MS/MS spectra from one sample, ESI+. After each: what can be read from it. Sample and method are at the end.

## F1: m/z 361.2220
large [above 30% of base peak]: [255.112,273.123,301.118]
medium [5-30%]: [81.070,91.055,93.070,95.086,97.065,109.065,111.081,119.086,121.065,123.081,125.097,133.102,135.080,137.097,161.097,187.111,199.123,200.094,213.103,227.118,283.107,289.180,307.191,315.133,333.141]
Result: Low-mass fragments fit 137.097 C9H13O+, 135.080 C9H11O+, 133.102 C10H13+, 123.081 C8H11O+, 121.065 C8H9O+, 119.086 C9H11+, 109.065 C7H9O+, 97.065 C6H9O+, 95.086 C7H11+, 93.070 C7H9+, 81.070 C6H9+. Retention 5.4 min.

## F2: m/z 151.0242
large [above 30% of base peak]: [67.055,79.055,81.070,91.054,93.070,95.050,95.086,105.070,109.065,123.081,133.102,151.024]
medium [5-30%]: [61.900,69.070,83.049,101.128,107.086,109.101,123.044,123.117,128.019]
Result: No confident match or formula. Retention 5.4 min.

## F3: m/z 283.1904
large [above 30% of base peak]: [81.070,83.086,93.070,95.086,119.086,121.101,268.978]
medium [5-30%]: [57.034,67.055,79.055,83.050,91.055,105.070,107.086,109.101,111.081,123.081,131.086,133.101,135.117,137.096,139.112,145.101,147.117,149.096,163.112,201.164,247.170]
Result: Ion C16H27O4+, likely [M+H]+ of C16H26O4; structure open. Estimated probability 0.91. Retention 5.5 min.
Annotated peaks: 57.034 = C3H5O+; 67.055 = C5H7+; 79.055 = C6H7+; 81.070 = C6H9+; 83.050 = C5H7O+; 83.086 = C6H11+; 91.055 = C7H7+; 93.070 = C7H9+; 95.086 = C7H11+; 105.070 = C8H9+; 107.086 = C8H11+; 109.101 = C8H13+; 111.081 = C7H11O+; 119.086 = C9H11+; 121.101 = C9H13+; 123.081 = C8H11O+; 131.086 = C10H11+; 133.101 = C10H13+; 135.117 = C10H15+; 137.096 = C9H13O+; 139.112 = C9H15O+; 145.101 = C11H13+; 147.117 = C11H15+; 149.096 = C10H13O+; 163.112 = C11H15O+; 201.164 = C15H21+ (CH6O4 lost); 247.170 = C16H23O2+ (2 H2O lost)

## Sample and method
Source: Nostoc sp. PCC 7120
Mass spectrometer: Q Exactive HF
Preparation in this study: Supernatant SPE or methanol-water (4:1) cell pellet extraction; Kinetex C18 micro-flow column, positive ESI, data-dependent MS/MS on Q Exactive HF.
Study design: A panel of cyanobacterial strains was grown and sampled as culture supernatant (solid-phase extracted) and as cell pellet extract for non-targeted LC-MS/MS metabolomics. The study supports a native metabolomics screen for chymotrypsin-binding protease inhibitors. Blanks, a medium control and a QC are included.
Material: culture supernatant (SPE)
Extract: solid-phase extraction of supernatant
Method: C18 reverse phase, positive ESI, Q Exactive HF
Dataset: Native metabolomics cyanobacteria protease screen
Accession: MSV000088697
